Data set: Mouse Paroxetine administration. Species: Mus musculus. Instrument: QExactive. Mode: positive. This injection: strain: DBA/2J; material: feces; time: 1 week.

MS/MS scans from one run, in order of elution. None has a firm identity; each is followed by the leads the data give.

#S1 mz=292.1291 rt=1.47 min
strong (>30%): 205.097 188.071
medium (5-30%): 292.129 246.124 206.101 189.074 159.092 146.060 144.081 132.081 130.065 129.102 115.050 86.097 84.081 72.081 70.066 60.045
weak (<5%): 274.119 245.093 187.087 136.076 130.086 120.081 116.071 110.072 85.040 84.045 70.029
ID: Likely NC(CO)C(=O)NC(Cc1c[nH]c2ccccc12)C(=O)O or a close isomer (C14H17N3O4, [M+H]+). Likely class: Carboxylic acids and derivatives. Estimated probability 0.73.
Annotated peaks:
60.045: C2H6NO+
70.066: C4H8N+
72.081: C4H10N+
84.081: C5H10N+
86.097: C5H12N+
115.050: C4H7N2O2+
130.065: C9H8N+
132.081: C9H10N+
144.081: C10H10N+
146.060: C9H8NO+
159.092: C10H11N2+
188.071: C11H10NO2+
205.097: C11H13N2O2+ (C3H5NO2 lost)
246.124: C13H16N3O2+ (CH2O2 lost)
292.129: C14H18N3O4+ (precursor)
Possible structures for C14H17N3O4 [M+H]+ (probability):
NC(CO)C(=O)NC(Cc1c[nH]c2ccccc12)C(=O)O (0.73)
none of these (0.27)

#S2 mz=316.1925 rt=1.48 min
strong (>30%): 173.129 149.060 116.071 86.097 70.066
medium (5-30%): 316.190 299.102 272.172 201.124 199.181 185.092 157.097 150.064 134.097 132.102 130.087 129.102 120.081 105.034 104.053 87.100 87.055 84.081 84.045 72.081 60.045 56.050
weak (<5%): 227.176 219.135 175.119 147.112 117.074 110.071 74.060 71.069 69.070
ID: Small ions: 134.097 C9H12N+, 116.071 C5H10NO2+, 87.055 C3H7N2O+, 86.097 C5H12N+, 84.081 C5H10N+, 84.045 C4H6NO+, 72.081 C4H10N+, 70.066 C4H8N+, 60.045 C2H6NO+, 56.050 C3H6N+. Tentative formulas, best first: C16H30NO3S+ 0.14; C19H26NO3+ 0.10.

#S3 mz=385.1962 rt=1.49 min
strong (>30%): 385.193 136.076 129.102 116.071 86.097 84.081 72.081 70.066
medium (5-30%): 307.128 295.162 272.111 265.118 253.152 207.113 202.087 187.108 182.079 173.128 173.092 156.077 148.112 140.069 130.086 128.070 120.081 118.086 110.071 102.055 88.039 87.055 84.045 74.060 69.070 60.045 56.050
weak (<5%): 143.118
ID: Best ion formula, uncertain: C16H30N2NaO7+. Another ion of the same compound would help confirm this. Estimated probability 0.60.
Annotated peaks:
56.050: C3H6N+
60.045: C2H6NO+
69.070: C5H9+
70.066: C4H8N+
72.081: C4H10N+
74.060: C3H8NO+
84.045: C4H6NO+
84.081: C5H10N+
86.097: C5H12N+
87.055: C3H7N2O+
88.039: C3H6NO2+
102.055: C4H8NO2+
116.071: C5H10NO2+
118.086: C5H12NO2+
128.070: C6H10NO2+
130.086: C6H12NO2+
136.076: C8H10NO+
140.069: C5H11NNaO2+
143.118: C7H15N2O+
148.112: C10H14N+
173.092: C7H13N2O3+
173.128: C8H17N2O2+
182.079: C7H13NNaO3+
187.108: C8H15N2O3+
202.087: C12H12NO2+
253.152: C11H22N2NaO3+
265.118: C13H17N2O4+
295.162: C13H24N2NaO4+ (C3H6O3 lost)
385.193: C16H30N2NaO7+ (precursor)

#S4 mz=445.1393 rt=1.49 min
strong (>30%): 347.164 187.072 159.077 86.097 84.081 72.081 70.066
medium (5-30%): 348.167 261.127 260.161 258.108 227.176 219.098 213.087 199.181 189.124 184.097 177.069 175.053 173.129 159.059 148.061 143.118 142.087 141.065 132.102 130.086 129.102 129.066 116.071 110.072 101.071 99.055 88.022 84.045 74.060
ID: Best ion formula, uncertain: C15H30N2O9PS+. Estimated probability 0.71.
Annotated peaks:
70.066: C4H8N+
72.081: C4H10N+
74.060: C3H8NO+
84.045: C4H6NO+
84.081: C5H10N+
86.097: C5H12N+
88.022: C3H6NS+
99.055: C4H7N2O+
101.071: C4H9N2O+
116.071: C5H10NO2+
129.066: C5H9N2O2+
130.086: C6H12NO2+
132.102: C6H14NO2+
141.065: C6H9N2O2+
142.087: C7H12NO2+
143.118: C7H15N2O+
148.061: C5H10NO4+
159.059: C6H11N2OS+
159.077: C6H11N2O3+
173.129: C8H17N2O2+
184.097: C9H14NO3+
189.124: C8H17N2O3+
199.181: C11H23N2O+
227.176: C12H23N2O2+
347.164: C15H27N2O5S+ (H3PO4 lost)

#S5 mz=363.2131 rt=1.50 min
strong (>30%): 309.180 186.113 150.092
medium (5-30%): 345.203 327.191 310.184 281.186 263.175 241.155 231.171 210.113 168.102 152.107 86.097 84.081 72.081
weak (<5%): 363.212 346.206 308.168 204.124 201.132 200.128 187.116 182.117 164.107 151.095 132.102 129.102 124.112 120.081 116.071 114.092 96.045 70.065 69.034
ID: Ion C16H31N2O7+, likely [M+H]+ of C16H30N2O7; structure open. Estimated probability 0.74.
Annotated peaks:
69.034: C4H5O+
70.065: C4H8N+
72.081: C4H10N+
84.081: C5H10N+
86.097: C5H12N+
124.112: C8H14N+
150.092: C9H12NO+
152.107: C9H14NO+
164.107: C10H14NO+
168.102: C9H14NO2+
186.113: C9H16NO3+
231.171: C11H23N2O3+
241.155: C12H21N2O3+
263.175: C15H23N2O2+
281.186: C15H25N2O3+ (CH6O4 lost)
309.180: C16H25N2O4+ (3 H2O lost)
327.191: C16H27N2O5+ (2 H2O lost)
345.203: C16H29N2O6+ (H2O lost)
363.212: C16H31N2O7+ (precursor)

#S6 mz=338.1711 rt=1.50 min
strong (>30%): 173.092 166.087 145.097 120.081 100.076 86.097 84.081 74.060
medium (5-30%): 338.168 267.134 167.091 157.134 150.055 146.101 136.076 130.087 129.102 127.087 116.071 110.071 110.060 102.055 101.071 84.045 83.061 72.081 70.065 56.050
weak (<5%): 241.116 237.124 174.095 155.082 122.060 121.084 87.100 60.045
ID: Tentatively Thr-Ala-Phe, CC(NC(=O)C(N)C(C)O)C(=O)NC(Cc1ccccc1)C(=O)O or a related isomer (C16H23N3O5, [M+H]+). Estimated probability 0.52.
Annotated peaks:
56.050: C3H6N+
60.045: C2H6NO+
70.065: C4H8N+
72.081: C4H10N+
74.060: C3H8NO+
83.061: C4H7N2+
84.045: C4H6NO+
84.081: C5H10N+
86.097: C5H12N+
100.076: C5H10NO+
101.071: C4H9N2O+
102.055: C4H8NO2+
110.060: C6H8NO+
110.071: C5H8N3+
116.071: C5H10NO2+
122.060: C7H8NO+
127.087: C6H11N2O+
130.087: C6H12NO2+
136.076: C8H10NO+
145.097: C6H13N2O2+
150.055: C8H8NO2+
155.082: C7H11N2O2+
157.134: C8H17N2O+
166.087: C9H12NO2+
173.092: C7H13N2O3+
237.124: C12H17N2O3+
267.134: C13H19N2O4+ (C3H5NO lost)
338.168: C16H24N3O5+ (precursor)
Possible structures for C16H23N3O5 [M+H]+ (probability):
Thr-Ala-Phe, CC(NC(=O)C(N)C(C)O)C(=O)NC(Cc1ccccc1)C(=O)O (0.27)
Ala-Thr-Phe, CC(N)C(=O)NC(C(=O)NC(Cc1ccccc1)C(=O)O)C(C)O (0.05)
none of these (0.68)

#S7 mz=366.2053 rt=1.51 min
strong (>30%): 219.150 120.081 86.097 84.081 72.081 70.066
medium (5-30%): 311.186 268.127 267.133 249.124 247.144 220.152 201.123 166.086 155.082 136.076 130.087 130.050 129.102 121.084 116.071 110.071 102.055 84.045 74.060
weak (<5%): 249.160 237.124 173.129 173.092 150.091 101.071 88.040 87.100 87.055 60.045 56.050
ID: Tentatively Val-Phe-Thr, CC(C)C(N)C(=O)NC(Cc1ccccc1)C(=O)NC(C(=O)O)C(C)O or a related isomer (C18H27N3O5, [M+H]+). Likely class: Polypeptides. Estimated probability 0.69.
Annotated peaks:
60.045: C2H6NO+
70.066: C4H8N+
72.081: C4H10N+
74.060: C3H8NO+
84.045: C4H6NO+
84.081: C5H10N+
86.097: C5H12N+
87.055: C3H7N2O+
88.040: C3H6NO2+
102.055: C4H8NO2+
110.071: C5H8N3+
116.071: C5H10NO2+
130.050: C5H8NO3+
130.087: C6H12NO2+
136.076: C8H10NO+
150.091: C9H12NO+
155.082: C7H11N2O2+
166.086: C9H12NO2+
173.092: C7H13N2O3+
173.129: C8H17N2O2+
201.123: C9H17N2O3+
219.150: C13H19N2O+
237.124: C12H17N2O3+
247.144: C14H19N2O2+
249.124: C13H17N2O3+
249.160: C14H21N2O2+
267.133: C13H19N2O4+ (C5H9NO lost)
311.186: C17H27O5+ (CHN3 lost)
Possible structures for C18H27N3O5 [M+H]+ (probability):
Val-Phe-Thr, CC(C)C(N)C(=O)NC(Cc1ccccc1)C(=O)NC(C(=O)O)C(C)O (0.69)
none of these (0.31)

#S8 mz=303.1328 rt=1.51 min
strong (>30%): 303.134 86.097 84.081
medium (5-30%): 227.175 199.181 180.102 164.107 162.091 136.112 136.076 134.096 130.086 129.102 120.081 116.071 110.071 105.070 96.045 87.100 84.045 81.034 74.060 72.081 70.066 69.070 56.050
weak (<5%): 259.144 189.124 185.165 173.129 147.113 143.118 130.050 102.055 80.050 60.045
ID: Best ion formula, uncertain: C14H20N2NaO4+. Another ion of the same compound would help confirm this. Estimated probability 0.60.
Annotated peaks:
56.050: C3H6N+
69.070: C5H9+
70.066: C4H8N+
72.081: C4H10N+
74.060: C3H8NO+
80.050: C5H6N+
81.034: C5H5O+
84.045: C4H6NO+
84.081: C5H10N+
86.097: C5H12N+
96.045: C5H6NO+
102.055: C4H8NO2+
105.070: C8H9+
116.071: C5H10NO2+
130.050: C5H8NO3+
130.086: C6H12NO2+
134.096: C9H12N+
136.076: C8H10NO+
136.112: C9H14N+
143.118: C7H15N2O+
162.091: C10H12NO+
164.107: C10H14NO+
180.102: C10H14NO2+
303.134: C14H20N2NaO4+ (precursor)

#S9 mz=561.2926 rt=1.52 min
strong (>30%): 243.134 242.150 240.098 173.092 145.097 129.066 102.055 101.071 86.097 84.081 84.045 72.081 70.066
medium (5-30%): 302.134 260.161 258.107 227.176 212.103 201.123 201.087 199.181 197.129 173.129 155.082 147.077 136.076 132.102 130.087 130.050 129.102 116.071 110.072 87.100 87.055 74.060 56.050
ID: Small ions: 130.050 C5H8NO3+, 116.071 C5H10NO2+, 102.055 C4H8NO2+, 101.071 C4H9N2O+, 87.055 C3H7N2O+, 86.097 C5H12N+, 84.081 C5H10N+, 84.045 C4H6NO+, 74.060 C3H8NO+, 72.081 C4H10N+, 70.066 C4H8N+, 56.050 C3H6N+.

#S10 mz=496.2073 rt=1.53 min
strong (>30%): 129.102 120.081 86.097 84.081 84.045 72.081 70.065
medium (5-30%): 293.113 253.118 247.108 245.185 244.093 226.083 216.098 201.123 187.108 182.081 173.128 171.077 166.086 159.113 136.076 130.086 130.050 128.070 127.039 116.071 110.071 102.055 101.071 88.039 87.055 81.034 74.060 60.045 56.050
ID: Small ions: 130.050 C5H8NO3+, 116.071 C5H10NO2+, 102.055 C4H8NO2+, 101.071 C4H9N2O+, 88.039 C3H6NO2+, 87.055 C3H7N2O+, 86.097 C5H12N+, 84.081 C5H10N+, 84.045 C4H6NO+, 74.060 C3H8NO+, 72.081 C4H10N+, 70.065 C4H8N+, 60.045 C2H6NO+, 56.050 C3H6N+.

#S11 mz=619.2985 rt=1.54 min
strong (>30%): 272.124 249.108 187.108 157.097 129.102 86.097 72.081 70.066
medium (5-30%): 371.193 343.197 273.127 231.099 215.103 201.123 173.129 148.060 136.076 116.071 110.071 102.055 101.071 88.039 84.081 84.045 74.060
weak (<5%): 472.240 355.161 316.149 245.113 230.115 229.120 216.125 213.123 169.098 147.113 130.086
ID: Small ions: 116.071 C5H10NO2+, 102.055 C4H8NO2+, 101.071 C4H9N2O+, 88.039 C3H6NO2+, 86.097 C5H12N+, 84.081 C5H10N+, 84.045 C4H6NO+, 74.060 C3H8NO+, 72.081 C4H10N+, 70.066 C4H8N+.

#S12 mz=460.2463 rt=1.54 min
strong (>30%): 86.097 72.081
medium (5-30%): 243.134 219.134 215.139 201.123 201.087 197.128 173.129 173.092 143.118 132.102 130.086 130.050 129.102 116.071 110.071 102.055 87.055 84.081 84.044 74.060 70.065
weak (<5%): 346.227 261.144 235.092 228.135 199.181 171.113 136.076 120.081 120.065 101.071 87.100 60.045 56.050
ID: Small ions: 130.050 C5H8NO3+, 116.071 C5H10NO2+, 102.055 C4H8NO2+, 87.055 C3H7N2O+, 86.097 C5H12N+, 84.081 C5H10N+, 84.044 C4H6NO+, 74.060 C3H8NO+, 72.081 C4H10N+, 70.065 C4H8N+. Tentative formulas, best first: C21H38N3O6S+ 0.10.

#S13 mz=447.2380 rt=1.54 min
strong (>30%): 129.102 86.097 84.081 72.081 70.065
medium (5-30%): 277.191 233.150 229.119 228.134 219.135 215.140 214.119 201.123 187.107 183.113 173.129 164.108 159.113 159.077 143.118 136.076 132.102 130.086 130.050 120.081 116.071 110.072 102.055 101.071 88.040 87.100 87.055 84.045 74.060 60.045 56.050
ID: Small ions: 130.050 C5H8NO3+, 116.071 C5H10NO2+, 102.055 C4H8NO2+, 101.071 C4H9N2O+, 88.040 C3H6NO2+, 87.055 C3H7N2O+, 86.097 C5H12N+, 84.081 C5H10N+, 84.045 C4H6NO+, 74.060 C3H8NO+, 72.081 C4H10N+, 70.065 C4H8N+, 60.045 C2H6NO+, 56.050 C3H6N+. Tentative formulas, best first: C26H31N4O3+ 0.09.

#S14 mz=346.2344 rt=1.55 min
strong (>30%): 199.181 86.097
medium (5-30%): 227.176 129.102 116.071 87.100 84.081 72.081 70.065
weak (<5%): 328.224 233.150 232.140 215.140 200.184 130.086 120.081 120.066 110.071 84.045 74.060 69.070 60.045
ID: Tentatively Leu-Leu-Thr, CC(C)CC(N)C(=O)NC(CC(C)C)C(=O)NC(C(=O)O)C(C)O or a related isomer (C16H31N3O5, [M+H]+). Likely class: Polypeptides. Estimated probability 0.51.
Annotated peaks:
70.065: C4H8N+
72.081: C4H10N+
84.081: C5H10N+
86.097: C5H12N+
116.071: C5H10NO2+
199.181: C11H23N2O+
215.140: C10H19N2O3+
227.176: C12H23N2O2+

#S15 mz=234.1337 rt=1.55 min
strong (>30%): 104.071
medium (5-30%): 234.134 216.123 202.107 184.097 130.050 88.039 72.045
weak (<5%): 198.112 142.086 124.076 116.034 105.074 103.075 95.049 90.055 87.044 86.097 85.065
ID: Tentatively Methyl pantothenate, COC(=O)CCNC(=O)C(O)C(C)(C)CO (C10H19NO5, [M+H]+). Likely class: Carboxylic acids and derivatives. Estimated probability 0.65.
Annotated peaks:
72.045: C3H6NO+
85.065: C5H9O+
88.039: C3H6NO2+
104.071: C4H10NO2+
124.076: C7H10NO+
130.050: C5H8NO3+
184.097: C9H14NO3+ (CH6O2 lost)
202.107: C9H16NO4+ (CH4O lost)
216.123: C10H18NO4+ (H2O lost)
234.134: C10H20NO5+ (precursor)
Possible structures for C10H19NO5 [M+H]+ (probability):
Methyl pantothenate, COC(=O)CCNC(=O)C(O)C(C)(C)CO (0.65)
none of these (0.35)

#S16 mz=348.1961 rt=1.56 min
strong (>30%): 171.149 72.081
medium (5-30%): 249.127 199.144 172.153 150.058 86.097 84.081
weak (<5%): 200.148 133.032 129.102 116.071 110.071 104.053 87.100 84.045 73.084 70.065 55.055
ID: Tentatively Val-Val-Met, CSCCC(NC(=O)C(NC(=O)C(N)C(C)C)C(C)C)C(=O)O or a related isomer (C15H29N3O4S, [M+H]+). Estimated probability 0.55.
Annotated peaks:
70.065: C4H8N+
72.081: C4H10N+
84.081: C5H10N+
86.097: C5H12N+
150.058: C5H12NO2S+
171.149: C9H19N2O+
199.144: C10H19N2O2+
249.127: C10H21N2O3S+ (C5H9NO lost)
Possible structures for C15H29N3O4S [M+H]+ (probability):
Val-Val-Met, CSCCC(NC(=O)C(NC(=O)C(N)C(C)C)C(C)C)C(=O)O (0.55)
none of these (0.45)
